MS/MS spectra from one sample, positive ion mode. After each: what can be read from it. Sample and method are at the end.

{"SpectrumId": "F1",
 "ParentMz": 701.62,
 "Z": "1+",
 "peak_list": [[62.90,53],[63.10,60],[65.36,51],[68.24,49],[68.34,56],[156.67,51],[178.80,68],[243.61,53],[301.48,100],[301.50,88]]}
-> Ion formula C42H82N2NaO4+; adduct and structure open. Another ion of the same compound would help confirm this. tR 22.1 min. CE 30.

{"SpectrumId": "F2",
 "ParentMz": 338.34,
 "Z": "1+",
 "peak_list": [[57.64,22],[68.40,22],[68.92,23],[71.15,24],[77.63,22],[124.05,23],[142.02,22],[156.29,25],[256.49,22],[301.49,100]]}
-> Ion formula C22H44NO+; adduct and structure open. A better scan would help confirm this. tR 22.1 min. CE 30.

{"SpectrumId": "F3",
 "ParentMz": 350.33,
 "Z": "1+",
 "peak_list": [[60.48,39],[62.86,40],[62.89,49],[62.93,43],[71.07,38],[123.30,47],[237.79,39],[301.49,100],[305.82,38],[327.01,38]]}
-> Best ion formula, uncertain: C19H44NO4+. A better scan would help confirm this. tR 22.1 min. CE 30.

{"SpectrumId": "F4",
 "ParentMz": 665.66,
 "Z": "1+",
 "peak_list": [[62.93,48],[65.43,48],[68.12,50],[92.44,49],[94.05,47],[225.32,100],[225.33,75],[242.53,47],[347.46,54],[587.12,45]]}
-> Best ion formula, uncertain: C42H85N2O3+. A better scan would help confirm this. tR 22.1 min. CE 30.

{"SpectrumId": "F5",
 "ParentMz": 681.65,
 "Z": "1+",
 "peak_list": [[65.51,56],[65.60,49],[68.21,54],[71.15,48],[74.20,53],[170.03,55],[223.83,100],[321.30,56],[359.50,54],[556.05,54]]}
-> Ion formula C42H85N2O4+; adduct and structure open. A better scan would help confirm this. tR 22.1 min. CE 30.

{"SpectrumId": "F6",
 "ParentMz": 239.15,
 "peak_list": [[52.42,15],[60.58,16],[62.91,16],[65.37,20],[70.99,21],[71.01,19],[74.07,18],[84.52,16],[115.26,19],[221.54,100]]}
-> Ion formula C10H23O6+; adduct and structure open. A better scan would help confirm this. The spectrum may be mixed. tR 22.1 min. CE 30.

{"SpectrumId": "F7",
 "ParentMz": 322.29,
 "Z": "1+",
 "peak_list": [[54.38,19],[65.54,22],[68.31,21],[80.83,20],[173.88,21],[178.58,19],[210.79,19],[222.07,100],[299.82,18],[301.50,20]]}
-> Ion formula C17H40NO4+; adduct and structure open. A better scan would help confirm this. tR 22.1 min. CE 30.

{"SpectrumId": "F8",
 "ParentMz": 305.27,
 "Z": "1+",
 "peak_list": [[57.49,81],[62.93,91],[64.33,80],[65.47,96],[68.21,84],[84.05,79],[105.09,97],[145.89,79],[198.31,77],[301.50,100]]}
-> Ion formula C17H37O4+; adduct and structure open. A better scan would help confirm this. tR 22.1 min. CE 30.

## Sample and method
Acquired on: Thermo Q Exactive HF-X Orbitrap
Sample: run type: pooled QC; method: reversed phase C30, polarity switching; sample source: Plasma VLDL Fraction; chromatography: Reversed phase; Thermo Accucore C30 (150 x 2.1 mm, 2.6 µm); material: Blood (plasma)
Data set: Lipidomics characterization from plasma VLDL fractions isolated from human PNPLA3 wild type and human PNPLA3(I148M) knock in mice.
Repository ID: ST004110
